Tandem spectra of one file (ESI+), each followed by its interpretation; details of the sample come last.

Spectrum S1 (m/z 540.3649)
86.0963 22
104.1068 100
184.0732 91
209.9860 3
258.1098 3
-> Tentatively the lipid LPC 18:0;O (C26H54NO8P, [M+H]+). Estimated probability 0.83. Elutes at 5.9 min.
Assigned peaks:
  m/z 86.0963 C5H12N+
  m/z 104.1068 C5H14NO+
  m/z 184.0732 C5H15NO4P+

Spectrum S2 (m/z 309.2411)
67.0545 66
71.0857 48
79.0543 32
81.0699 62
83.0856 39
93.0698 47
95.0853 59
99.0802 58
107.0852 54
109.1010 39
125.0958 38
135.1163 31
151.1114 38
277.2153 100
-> Likely the lipid FA 18:3;O methyl ester (C19H32O3, [M+H]+). Estimated probability 0.73. Elutes at 5.7 min.
Assigned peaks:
  m/z 67.0545 C5H7+
  m/z 71.0857 C5H11+
  m/z 79.0543 C6H7+
  m/z 81.0699 C6H9+
  m/z 83.0856 C6H11+
  m/z 93.0698 C7H9+
  m/z 95.0853 C7H11+
  m/z 99.0802 C6H11O+
  m/z 107.0852 C8H11+
  m/z 109.1010 C8H13+
  m/z 125.0958 C8H13O+
  m/z 135.1163 C10H15+
  m/z 151.1114 C10H15O+
  m/z 277.2153 C18H29O2+ (loss of CH4O)

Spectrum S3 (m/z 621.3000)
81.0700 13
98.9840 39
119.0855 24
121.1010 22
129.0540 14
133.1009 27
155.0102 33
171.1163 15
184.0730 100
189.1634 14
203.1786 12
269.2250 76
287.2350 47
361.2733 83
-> By mass alone: 171.1163 C13H15+, 133.1009 C10H13+, 121.1010 C9H13+, 119.0855 C9H11+, 81.0700 C6H9+. Ranked ion formulas (unconfirmed): C34H46NaO9+ 0.13. Elutes at 5.9 min.

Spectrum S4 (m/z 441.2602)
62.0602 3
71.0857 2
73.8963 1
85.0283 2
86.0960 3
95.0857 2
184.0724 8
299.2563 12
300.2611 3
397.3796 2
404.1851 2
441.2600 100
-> By mass alone: 95.0857 C7H11+, 86.0960 C5H12N+, 85.0283 C4H5O2+, 71.0857 C5H11+, 62.0602 C2H8NO+. Elutes at 5.9 min.

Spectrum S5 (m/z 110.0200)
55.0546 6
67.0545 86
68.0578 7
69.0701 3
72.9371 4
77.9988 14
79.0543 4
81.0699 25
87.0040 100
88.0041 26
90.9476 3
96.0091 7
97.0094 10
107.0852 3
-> Probably not a sample metabolite as such: magnesium adduct ion, MgC2H4N3O+. This scan alone may not settle the call. Estimated probability 0.89. Elutes at 5.8 min.

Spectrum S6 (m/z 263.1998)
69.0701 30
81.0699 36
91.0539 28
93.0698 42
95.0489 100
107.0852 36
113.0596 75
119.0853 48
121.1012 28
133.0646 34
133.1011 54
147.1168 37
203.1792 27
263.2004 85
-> Tentatively the lipid FA 17:3;O (C17H28O3, [M+H-H2O]+). Estimated probability 0.66. Elutes at 5.8 min.
Assigned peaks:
  m/z 69.0701 C5H9+
  m/z 81.0699 C6H9+
  m/z 91.0539 C7H7+
  m/z 93.0698 C7H9+
  m/z 95.0489 C6H7O+
  m/z 107.0852 C8H11+
  m/z 113.0596 C6H9O2+
  m/z 119.0853 C9H11+
  m/z 121.1012 C9H13+
  m/z 133.0646 C9H9O+
  m/z 133.1011 C10H13+
  m/z 147.1168 C11H15+
  m/z 203.1792 C15H23+ (loss of C2H4O2)
  m/z 263.2004 C17H27O2+ precursor

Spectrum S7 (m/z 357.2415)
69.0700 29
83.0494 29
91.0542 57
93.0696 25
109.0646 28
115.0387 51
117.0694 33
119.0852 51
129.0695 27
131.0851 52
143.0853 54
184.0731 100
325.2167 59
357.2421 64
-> Precursor loses CH4O to 325.2167. By mass alone: 143.0853 C11H11+, 131.0851 C10H11+, 129.0695 C10H9+, 119.0852 C9H11+, 117.0694 C9H9+, 115.0387 C5H7O3+, 109.0646 C7H9O+, 93.0696 C7H9+, 91.0542 C7H7+, 83.0494 C5H7O+, 69.0700 C5H9+. Elutes at 5.8 min.

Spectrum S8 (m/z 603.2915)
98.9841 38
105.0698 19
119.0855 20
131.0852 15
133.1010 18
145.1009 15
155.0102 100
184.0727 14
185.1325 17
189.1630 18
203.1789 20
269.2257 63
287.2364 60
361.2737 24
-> Tentative composition C29H48O11P+. Estimated probability 0.69. Elutes at 5.9 min.
Assigned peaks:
  m/z 98.9841 H4O4P+
  m/z 105.0698 C8H9+
  m/z 119.0855 C9H11+
  m/z 131.0852 C10H11+
  m/z 133.1010 C10H13+
  m/z 145.1009 C11H13+
  m/z 155.0102 C3H8O5P+
  m/z 184.0727 C9H12O4+•
  m/z 185.1325 C14H17+
  m/z 189.1630 C14H21+
  m/z 203.1789 C15H23+
  m/z 269.2257 C20H29+
  m/z 287.2364 C20H31O+
  m/z 361.2737 C23H37O3+

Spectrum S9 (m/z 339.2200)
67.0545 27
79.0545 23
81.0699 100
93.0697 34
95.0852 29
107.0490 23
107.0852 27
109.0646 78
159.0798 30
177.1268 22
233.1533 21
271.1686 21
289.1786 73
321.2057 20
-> By mass alone: 109.0646 C7H9O+, 107.0852 C8H11+, 107.0490 C7H7O+, 95.0852 C7H11+, 93.0697 C7H9+, 81.0699 C6H9+, 79.0545 C6H7+, 67.0545 C5H7+. Elutes at 5.8 min.

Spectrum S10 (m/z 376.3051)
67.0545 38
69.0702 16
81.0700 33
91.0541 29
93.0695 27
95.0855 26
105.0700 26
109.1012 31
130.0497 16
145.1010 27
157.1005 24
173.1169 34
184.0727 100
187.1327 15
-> By mass alone: 173.1169 C9H17O3+, 157.1005 C12H13+, 145.1010 C11H13+, 130.0497 C5H8NO3+, 109.1012 C8H13+, 105.0700 C8H9+, 95.0855 C7H11+, 93.0695 C7H9+, 91.0541 C7H7+, 81.0700 C6H9+, 69.0702 C5H9+, 67.0545 C5H7+. Elutes at 5.8 min.

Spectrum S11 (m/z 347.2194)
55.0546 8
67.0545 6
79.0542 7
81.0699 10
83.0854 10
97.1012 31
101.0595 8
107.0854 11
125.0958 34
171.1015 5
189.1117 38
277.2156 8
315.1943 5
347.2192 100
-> Tentative composition C21H31O4+. This scan alone may not settle the call. Estimated probability 0.79. Elutes at 5.8 min.
Ranked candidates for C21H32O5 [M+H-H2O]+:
  CCCCCC(=O)C=CC1C(O)CC(=O)C1CC=CCCCC(=O)OC 0.12
  not listed 0.88
Assigned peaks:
  m/z 55.0546 C4H7+
  m/z 67.0545 C5H7+
  m/z 79.0542 C6H7+
  m/z 81.0699 C6H9+
  m/z 83.0854 C6H11+
  m/z 97.1012 C7H13+
  m/z 101.0595 C5H9O2+
  m/z 107.0854 C8H11+
  m/z 125.0958 C8H13O+
  m/z 171.1015 C9H15O3+
  m/z 189.1117 C9H17O4+
  m/z 277.2156 C18H29O2+ (loss of C3H2O2)
  m/z 315.1943 C20H27O3+ (loss of CH4O)
  m/z 347.2192 C21H31O4+ precursor

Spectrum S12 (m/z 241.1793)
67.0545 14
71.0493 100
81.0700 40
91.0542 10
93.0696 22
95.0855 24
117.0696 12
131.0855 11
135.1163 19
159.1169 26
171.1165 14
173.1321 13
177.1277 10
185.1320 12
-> Ion C14H25O3+, likely [M+H]+ of C14H24O3; structure open. Estimated probability 0.84. Elutes at 5.8 min.
Ranked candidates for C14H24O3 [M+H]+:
  methyl 12-methoxydodeca-9,11-dienoate, COC=CC=CCCCCCCCC(=O)OC 0.21
  not listed 0.79
Assigned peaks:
  m/z 67.0545 C5H7+
  m/z 71.0493 C4H7O+
  m/z 81.0700 C6H9+
  m/z 91.0542 C7H7+
  m/z 93.0696 C7H9+
  m/z 95.0855 C7H11+
  m/z 117.0696 C9H9+
  m/z 131.0855 C10H11+
  m/z 135.1163 C10H15+
  m/z 159.1169 C12H15+ (loss of C2H10O3)
  m/z 171.1165 C13H15+ (loss of CH10O3)
  m/z 173.1321 C13H17+ (loss of CH8O3)
  m/z 177.1277 C12H17O+ (loss of C2H8O2)

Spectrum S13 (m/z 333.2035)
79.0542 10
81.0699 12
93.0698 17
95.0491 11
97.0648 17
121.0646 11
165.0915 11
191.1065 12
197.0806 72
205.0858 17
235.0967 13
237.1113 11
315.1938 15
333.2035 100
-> Tentative composition C18H30NaO4+. This scan alone may not settle the call. Estimated probability 0.73. Elutes at 5.8 min.
Assigned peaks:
  m/z 79.0542 C6H7+
  m/z 81.0699 C6H9+
  m/z 93.0698 C7H9+
  m/z 95.0491 C6H7O+
  m/z 97.0648 C6H9O+
  m/z 121.0646 C8H9O+
  m/z 165.0915 C10H13O2+
  m/z 191.1065 C12H15O2+
  m/z 197.0806 C10H13O4+
  m/z 315.1938 C18H28NaO3+ (loss of H2O)
  m/z 333.2035 C18H30NaO4+ precursor

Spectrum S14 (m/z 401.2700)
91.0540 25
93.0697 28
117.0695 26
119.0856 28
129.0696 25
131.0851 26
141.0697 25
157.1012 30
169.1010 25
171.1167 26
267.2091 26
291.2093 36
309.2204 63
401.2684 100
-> Tentatively the lipid MG 22:6;O (C25H38O5, [M+H-H2O]+). Estimated probability 0.63. Elutes at 5.9 min.
Assigned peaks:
  m/z 91.0540 C7H7+
  m/z 93.0697 C7H9+
  m/z 117.0695 C9H9+
  m/z 119.0856 C9H11+
  m/z 129.0696 C10H9+
  m/z 131.0851 C10H11+
  m/z 141.0697 C11H9+
  m/z 157.1012 C12H13+
  m/z 169.1010 C13H13+
  m/z 171.1167 C13H15+
  m/z 291.2093 C22H27+
  m/z 309.2204 C22H29O+ (loss of C3H8O3)
  m/z 401.2684 C25H37O4+ precursor

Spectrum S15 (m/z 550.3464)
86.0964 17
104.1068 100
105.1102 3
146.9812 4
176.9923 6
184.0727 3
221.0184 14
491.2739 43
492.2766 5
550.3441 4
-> Precursor loses C3H9N to 491.2739. Ranked ion formulas (unconfirmed): C25H54NNaO8P+ 0.69. The first would be C25H54NO8P as [M+Na]+. If C25H54NNaO8P+: main product ions: 491.2739 C22H45NaO8P+, 221.0184 C5H11NaO6P+, 176.9923 C3H7NaO5P+, 104.1068 C5H14NO+, 86.0964 C5H12N+. Elutes at 5.8 min.

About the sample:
Sample origin: Mus musculus
MS platform: Q Exactive
Preparation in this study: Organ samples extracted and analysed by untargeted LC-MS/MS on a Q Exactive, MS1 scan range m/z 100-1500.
Sex: female
Data set: ABX 3D Mouse Plates 22-28
Tags: 3DMouse
Repository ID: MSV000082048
